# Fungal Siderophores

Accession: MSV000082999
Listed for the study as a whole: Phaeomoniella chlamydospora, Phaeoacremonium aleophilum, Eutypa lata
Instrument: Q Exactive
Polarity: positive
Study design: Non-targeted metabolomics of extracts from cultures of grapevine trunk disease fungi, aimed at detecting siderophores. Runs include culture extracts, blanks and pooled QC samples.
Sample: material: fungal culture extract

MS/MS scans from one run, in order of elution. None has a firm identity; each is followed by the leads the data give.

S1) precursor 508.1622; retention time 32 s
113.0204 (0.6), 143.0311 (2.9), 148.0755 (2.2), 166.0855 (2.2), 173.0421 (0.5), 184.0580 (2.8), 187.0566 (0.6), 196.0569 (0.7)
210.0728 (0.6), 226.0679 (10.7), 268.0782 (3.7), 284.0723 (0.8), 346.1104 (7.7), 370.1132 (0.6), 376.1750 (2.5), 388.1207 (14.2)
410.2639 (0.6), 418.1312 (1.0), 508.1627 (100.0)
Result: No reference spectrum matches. No confident formula. Losses from the precursor: C6H10O5 to 346.1104, C12H20O10 to 184.0580.

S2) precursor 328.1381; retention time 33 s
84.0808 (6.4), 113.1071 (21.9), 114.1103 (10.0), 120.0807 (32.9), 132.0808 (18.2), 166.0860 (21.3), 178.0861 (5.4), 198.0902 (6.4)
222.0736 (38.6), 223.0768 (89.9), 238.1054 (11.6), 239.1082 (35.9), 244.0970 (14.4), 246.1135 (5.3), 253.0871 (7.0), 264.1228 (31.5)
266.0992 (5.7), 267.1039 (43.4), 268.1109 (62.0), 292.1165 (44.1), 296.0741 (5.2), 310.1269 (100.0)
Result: C15H22NO7+; most likely C15H21NO7 as [M+H]+. No structure assigned.
Possible structures for C15H21NO7 [M+H]+ (probability): 0.15 O=CC(NC(Cc1ccccc1)C(=O)O)C(O)C(O)C(O)CO; 0.09 NC(Cc1ccccc1)C(=O)OC(C=O)C(O)C(O)C(O)CO; 0.76 not listed
Assigned peaks: m/z 310.1269 C15H20NO6+ (loss of H2O); m/z 292.1165 C15H18NO5+ (loss of 2 H2O); m/z 264.1228 C14H18NO4+ (loss of CH2O2 + H2O); m/z 244.0970 C14H14NO3+ (loss of CH8O4); m/z 198.0902 C13H12NO+; m/z 178.0861 C10H12NO2+; m/z 166.0860 C9H12NO2+; m/z 132.0808 C9H10N+; m/z 120.0807 C8H10N+; m/z 84.0808 C5H10N+

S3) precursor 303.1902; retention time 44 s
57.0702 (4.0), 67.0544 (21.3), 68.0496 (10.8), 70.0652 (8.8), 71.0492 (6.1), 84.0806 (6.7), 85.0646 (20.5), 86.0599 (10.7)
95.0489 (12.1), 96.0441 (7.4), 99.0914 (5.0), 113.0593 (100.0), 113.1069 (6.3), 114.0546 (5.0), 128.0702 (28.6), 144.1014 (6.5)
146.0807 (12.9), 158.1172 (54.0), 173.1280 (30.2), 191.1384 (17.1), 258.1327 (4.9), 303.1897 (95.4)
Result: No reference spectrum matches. Ranked ion formulas (unconfirmed): C14H27N2O5+ (100% of fragment height). By mass alone: 158.1172 C8H16NO2+, 146.0807 C6H12NO3+, 128.0702 C6H10NO2+, 114.0546 C5H8NO2+, 113.1069 C6H13N2+, 113.0593 C6H9O2+, 96.0441 C5H6NO+, 95.0489 C6H7O+, 86.0599 C4H8NO+, 85.0646 C5H9O+, 84.0806 C5H10N+, 71.0492 C4H7O+, 70.0652 C4H8N+, 68.0496 C4H6N+, 67.0544 C5H7+.

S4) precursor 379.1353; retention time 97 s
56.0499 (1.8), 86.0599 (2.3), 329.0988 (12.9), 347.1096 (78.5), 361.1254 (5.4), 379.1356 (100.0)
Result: Ion formula probably C17H24NaO8+.
Assigned peaks: m/z 379.1356 C17H24NaO8+ (precursor); m/z 361.1254 C17H22NaO7+ (loss of H2O); m/z 347.1096 C16H20NaO7+ (loss of CH4O)

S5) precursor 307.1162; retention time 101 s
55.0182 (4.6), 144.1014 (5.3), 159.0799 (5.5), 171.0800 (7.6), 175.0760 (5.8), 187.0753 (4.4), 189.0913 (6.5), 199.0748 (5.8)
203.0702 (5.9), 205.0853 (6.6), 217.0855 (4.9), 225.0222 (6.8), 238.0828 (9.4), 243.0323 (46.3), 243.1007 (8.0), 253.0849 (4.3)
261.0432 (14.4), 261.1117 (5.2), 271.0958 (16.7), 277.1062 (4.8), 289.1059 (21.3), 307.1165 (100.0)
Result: Ion formula probably C16H19O6+.
Assigned peaks: m/z 307.1165 C16H19O6+ (precursor); m/z 289.1059 C16H17O5+ (loss of H2O); m/z 277.1062 C15H17O5+ (loss of CH2O); m/z 271.0958 C16H15O4+ (loss of 2 H2O); m/z 261.1117 C15H17O4+ (loss of CH2O2); m/z 253.0849 C16H13O3+ (loss of 3 H2O); m/z 243.1007 C15H15O3+ (loss of CH2O2 + H2O); m/z 238.0828 C12H14O5+•; m/z 217.0855 C13H13O3+ (loss of C3H6O3); m/z 205.0853 C12H13O3+; m/z 203.0702 C12H11O3+; m/z 199.0748 C13H11O2+; m/z 189.0913 C12H13O2+; m/z 187.0753 C12H11O2+; m/z 175.0760 C11H11O2+; m/z 171.0800 C12H11O+; m/z 159.0799 C11H11O+; m/z 55.0182 C3H3O+

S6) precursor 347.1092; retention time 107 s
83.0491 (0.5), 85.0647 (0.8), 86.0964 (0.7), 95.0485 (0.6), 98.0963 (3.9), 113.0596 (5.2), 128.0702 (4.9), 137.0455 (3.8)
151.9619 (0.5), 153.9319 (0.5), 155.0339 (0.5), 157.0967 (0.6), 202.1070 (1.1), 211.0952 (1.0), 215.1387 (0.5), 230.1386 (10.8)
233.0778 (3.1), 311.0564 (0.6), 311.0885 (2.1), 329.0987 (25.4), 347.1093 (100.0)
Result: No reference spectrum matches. No confident formula. Losses from the precursor: H2O to 329.0987. By mass alone: 137.0455 C5H5N4O+, 128.0702 C6H10NO2+, 113.0596 C6H9O2+, 98.0963 C6H12N+.

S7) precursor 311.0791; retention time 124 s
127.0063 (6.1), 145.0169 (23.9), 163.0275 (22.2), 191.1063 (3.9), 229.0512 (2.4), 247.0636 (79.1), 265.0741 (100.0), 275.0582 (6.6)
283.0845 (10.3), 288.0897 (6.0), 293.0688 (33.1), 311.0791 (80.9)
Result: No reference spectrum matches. No confident formula. Losses from the precursor: H2O to 293.0688, CO to 283.0845, CH2O2 to 265.0741, CH2O2 + H2O to 247.0636.

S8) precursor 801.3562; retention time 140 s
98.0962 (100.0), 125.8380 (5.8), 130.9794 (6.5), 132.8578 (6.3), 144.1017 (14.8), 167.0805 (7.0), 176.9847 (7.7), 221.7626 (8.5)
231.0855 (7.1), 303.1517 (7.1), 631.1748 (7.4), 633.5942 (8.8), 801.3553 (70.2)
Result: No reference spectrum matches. No confident formula. By mass alone: 144.1017 C7H14NO2+, 98.0962 C6H12N+.

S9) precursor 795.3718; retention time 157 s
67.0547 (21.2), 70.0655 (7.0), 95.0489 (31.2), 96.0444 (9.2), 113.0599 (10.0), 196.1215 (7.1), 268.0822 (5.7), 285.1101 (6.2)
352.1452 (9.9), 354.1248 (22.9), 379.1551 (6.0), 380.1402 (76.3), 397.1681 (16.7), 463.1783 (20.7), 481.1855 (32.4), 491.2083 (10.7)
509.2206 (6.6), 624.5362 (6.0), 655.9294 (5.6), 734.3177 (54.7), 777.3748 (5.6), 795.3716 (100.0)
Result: Ion formula probably C34H56N6NaO14+. This ion alone may not settle the call.
Assigned peaks: m/z 795.3716 C34H56N6NaO14+ (precursor); m/z 734.3177 C32H49N5NaO13+ (loss of C2H7NO); m/z 481.1855 C14H30N6NaO11+; m/z 113.0599 C6H9O2+; m/z 96.0444 C5H6NO+; m/z 95.0489 C6H7O+; m/z 70.0655 C4H8N+; m/z 67.0547 C5H7+

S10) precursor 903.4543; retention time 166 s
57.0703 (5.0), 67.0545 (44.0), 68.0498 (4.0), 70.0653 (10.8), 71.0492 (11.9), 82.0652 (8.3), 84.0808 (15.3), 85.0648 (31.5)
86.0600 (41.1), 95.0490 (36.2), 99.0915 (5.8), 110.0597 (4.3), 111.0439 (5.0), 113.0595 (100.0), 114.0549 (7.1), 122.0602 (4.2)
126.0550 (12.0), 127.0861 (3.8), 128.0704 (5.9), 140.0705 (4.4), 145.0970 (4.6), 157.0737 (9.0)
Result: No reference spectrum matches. No confident formula. By mass alone: 128.0704 C6H10NO2+, 126.0550 C6H8NO2+, 114.0549 C5H8NO2+, 113.0595 C6H9O2+, 111.0439 C6H7O2+, 99.0915 C5H11N2+, 95.0490 C6H7O+, 86.0600 C4H8NO+, 85.0648 C5H9O+, 84.0808 C5H10N+, 82.0652 C5H8N+, 71.0492 C4H7O+, 70.0653 C4H8N+, 67.0545 C5H7+, 57.0703 C4H9+. Possible markers: 84.0808 (lysine or pipecolate immonium).

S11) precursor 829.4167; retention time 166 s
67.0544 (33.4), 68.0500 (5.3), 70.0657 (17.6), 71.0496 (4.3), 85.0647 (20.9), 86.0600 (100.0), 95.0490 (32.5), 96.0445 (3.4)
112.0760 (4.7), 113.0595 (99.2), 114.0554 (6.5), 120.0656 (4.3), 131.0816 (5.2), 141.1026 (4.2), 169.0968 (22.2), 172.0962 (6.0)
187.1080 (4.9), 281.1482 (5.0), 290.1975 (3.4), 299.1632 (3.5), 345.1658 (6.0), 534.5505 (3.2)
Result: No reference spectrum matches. No confident formula. By mass alone: 169.0968 C8H13N2O2+, 131.0816 C5H11N2O2+, 114.0554 C5H8NO2+, 113.0595 C6H9O2+, 95.0490 C6H7O+, 86.0600 C4H8NO+, 85.0647 C5H9O+, 70.0657 C4H8N+, 68.0500 C4H6N+, 67.0544 C5H7+. Possible markers: 70.0657 (proline immonium).

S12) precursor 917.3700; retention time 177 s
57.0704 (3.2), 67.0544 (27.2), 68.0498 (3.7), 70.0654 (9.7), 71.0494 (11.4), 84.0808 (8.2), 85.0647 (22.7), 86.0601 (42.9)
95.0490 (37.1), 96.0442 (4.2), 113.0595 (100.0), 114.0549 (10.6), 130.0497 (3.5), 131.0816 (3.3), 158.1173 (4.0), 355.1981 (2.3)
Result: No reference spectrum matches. No confident formula. By mass alone: 114.0549 C5H8NO2+, 113.0595 C6H9O2+, 95.0490 C6H7O+, 86.0601 C4H8NO+, 85.0647 C5H9O+, 84.0808 C5H10N+, 71.0494 C4H7O+, 70.0654 C4H8N+, 67.0544 C5H7+.

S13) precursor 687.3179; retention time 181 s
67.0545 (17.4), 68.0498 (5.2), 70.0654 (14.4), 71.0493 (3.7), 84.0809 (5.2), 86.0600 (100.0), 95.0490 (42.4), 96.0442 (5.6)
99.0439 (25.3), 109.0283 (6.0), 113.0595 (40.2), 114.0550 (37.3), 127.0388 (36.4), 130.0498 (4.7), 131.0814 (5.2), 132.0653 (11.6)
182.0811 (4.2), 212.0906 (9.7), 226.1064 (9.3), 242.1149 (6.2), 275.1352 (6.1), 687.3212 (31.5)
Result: Ion formula probably C29H47N6O13+.
Assigned peaks: m/z 687.3212 C29H47N6O13+ (precursor); m/z 275.1352 C10H19N4O5+; m/z 226.1064 C11H16NO4+; m/z 212.0906 C10H14NO4+; m/z 182.0811 C9H12NO3+; m/z 132.0653 C5H10NO3+; m/z 131.0814 C5H11N2O2+; m/z 130.0498 C5H8NO3+; m/z 127.0388 C6H7O3+; m/z 114.0550 C5H8NO2+; m/z 113.0595 C6H9O2+; m/z 109.0283 C6H5O2+; m/z 99.0439 C5H7O2+; m/z 96.0442 C5H6NO+; m/z 95.0490 C6H7O+; m/z 86.0600 C4H8NO+; m/z 84.0809 C5H10N+; m/z 70.0654 C4H8N+; m/z 68.0498 C4H6N+; m/z 67.0545 C5H7+

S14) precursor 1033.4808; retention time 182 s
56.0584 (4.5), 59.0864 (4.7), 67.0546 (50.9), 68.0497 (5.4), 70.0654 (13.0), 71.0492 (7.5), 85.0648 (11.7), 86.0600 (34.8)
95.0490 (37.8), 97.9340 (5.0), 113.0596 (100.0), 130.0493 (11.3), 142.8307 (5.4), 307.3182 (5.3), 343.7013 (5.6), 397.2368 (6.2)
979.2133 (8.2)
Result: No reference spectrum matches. No confident formula. By mass alone: 130.0493 C5H8NO3+, 113.0596 C6H9O2+, 95.0490 C6H7O+, 86.0600 C4H8NO+, 85.0648 C5H9O+, 71.0492 C4H7O+, 70.0654 C4H8N+, 68.0497 C4H6N+, 67.0546 C5H7+.

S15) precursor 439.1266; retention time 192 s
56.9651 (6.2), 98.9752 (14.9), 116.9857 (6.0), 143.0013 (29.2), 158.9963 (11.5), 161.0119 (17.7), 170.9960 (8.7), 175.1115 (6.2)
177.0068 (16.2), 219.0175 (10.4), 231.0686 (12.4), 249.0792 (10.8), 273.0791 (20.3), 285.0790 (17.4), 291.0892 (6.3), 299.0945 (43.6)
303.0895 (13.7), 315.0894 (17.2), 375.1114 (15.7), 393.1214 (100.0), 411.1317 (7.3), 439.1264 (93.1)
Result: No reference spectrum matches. Ranked ion formulas (unconfirmed): C17H29O9P2+ (93% of fragment height); C18H23N4O7S+ (97% of fragment height). Losses from the precursor: CH2O2 to 393.1214, CH2O2 + H2O to 375.1114.

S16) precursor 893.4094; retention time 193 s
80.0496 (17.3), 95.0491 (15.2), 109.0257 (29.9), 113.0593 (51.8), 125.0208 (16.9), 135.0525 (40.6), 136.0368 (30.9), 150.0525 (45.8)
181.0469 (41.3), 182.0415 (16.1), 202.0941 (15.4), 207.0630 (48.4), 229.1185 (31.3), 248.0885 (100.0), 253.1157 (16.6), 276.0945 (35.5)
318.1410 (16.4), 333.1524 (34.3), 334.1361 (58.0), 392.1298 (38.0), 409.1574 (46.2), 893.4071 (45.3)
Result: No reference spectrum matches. No confident formula. By mass alone: 113.0593 C6H9O2+, 95.0491 C6H7O+, 80.0496 C5H6N+.

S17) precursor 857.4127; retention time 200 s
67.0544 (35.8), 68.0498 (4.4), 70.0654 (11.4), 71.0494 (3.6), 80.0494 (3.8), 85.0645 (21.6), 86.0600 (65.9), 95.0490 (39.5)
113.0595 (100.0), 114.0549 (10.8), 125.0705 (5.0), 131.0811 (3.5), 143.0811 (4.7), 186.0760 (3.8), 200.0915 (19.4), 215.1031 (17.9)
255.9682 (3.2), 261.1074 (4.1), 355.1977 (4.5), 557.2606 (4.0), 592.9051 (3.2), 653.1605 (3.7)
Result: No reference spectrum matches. No confident formula. By mass alone: 114.0549 C5H8NO2+, 113.0595 C6H9O2+, 95.0490 C6H7O+, 86.0600 C4H8NO+, 85.0645 C5H9O+, 70.0654 C4H8N+, 67.0544 C5H7+.

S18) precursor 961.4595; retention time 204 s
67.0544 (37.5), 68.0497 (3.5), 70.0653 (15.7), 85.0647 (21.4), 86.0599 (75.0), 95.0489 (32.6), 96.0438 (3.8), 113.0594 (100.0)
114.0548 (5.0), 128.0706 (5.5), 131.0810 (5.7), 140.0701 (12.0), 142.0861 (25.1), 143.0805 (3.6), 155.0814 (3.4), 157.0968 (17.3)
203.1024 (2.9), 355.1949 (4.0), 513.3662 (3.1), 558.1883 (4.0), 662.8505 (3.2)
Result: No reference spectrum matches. No confident formula. By mass alone: 157.0968 C7H13N2O2+, 142.0861 C7H12NO2+, 131.0810 C5H11N2O2+, 128.0706 C6H10NO2+, 113.0594 C6H9O2+, 95.0489 C6H7O+, 86.0599 C4H8NO+, 85.0647 C5H9O+, 70.0653 C4H8N+, 67.0544 C5H7+. Possible markers: 70.0653 (proline immonium).

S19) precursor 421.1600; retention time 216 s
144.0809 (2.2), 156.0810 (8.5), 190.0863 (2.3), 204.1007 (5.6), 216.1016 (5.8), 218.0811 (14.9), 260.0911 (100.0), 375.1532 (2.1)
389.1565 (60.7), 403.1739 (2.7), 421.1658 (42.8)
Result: Ion formula probably C20H25N2O8+.
Assigned peaks: m/z 260.0911 C14H14NO4+; m/z 218.0811 C12H12NO3+; m/z 216.1016 C13H14NO2+; m/z 204.1007 C12H14NO2+; m/z 156.0810 C11H10N+

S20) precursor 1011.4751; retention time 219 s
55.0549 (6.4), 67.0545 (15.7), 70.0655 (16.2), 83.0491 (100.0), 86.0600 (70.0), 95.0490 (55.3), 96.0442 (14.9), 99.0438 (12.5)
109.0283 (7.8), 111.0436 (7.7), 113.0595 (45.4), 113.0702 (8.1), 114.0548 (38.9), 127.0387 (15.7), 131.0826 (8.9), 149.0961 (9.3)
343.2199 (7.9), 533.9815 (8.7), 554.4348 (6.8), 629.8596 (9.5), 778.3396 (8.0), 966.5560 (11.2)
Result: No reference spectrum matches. No confident formula. By mass alone: 149.0961 C10H13O+, 127.0387 C6H7O3+, 114.0548 C5H8NO2+, 113.0702 C5H9N2O+, 113.0595 C6H9O2+, 111.0436 C6H7O2+, 109.0283 C6H5O2+, 99.0438 C5H7O2+, 96.0442 C5H6NO+, 95.0490 C6H7O+, 86.0600 C4H8NO+, 83.0491 C5H7O+, 70.0655 C4H8N+, 67.0545 C5H7+. Possible markers: 70.0655 (proline immonium).

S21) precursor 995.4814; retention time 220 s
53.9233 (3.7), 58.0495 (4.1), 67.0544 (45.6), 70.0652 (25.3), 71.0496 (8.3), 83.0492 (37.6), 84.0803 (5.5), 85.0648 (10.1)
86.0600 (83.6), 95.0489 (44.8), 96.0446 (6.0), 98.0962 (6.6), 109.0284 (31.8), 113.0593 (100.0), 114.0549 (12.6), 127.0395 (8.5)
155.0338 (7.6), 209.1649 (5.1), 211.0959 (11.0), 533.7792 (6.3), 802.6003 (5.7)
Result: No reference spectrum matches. No confident formula. By mass alone: 155.0338 C7H7O4+, 114.0549 C5H8NO2+, 113.0593 C6H9O2+, 109.0284 C6H5O2+, 98.0962 C6H12N+, 96.0446 C5H6NO+, 95.0489 C6H7O+, 86.0600 C4H8NO+, 85.0648 C5H9O+, 84.0803 C5H10N+, 83.0492 C5H7O+, 71.0496 C4H7O+, 70.0652 C4H8N+, 67.0544 C5H7+. Possible markers: 70.0652 (proline immonium).

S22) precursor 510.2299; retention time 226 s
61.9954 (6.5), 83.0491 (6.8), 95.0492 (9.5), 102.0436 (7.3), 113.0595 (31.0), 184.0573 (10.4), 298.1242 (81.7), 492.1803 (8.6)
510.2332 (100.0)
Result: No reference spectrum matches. Ranked ion formulas (unconfirmed): C23H37NNaO10+ (83% of fragment height). By mass alone: 113.0595 C6H9O2+, 95.0492 C6H7O+, 83.0491 C5H7O+.
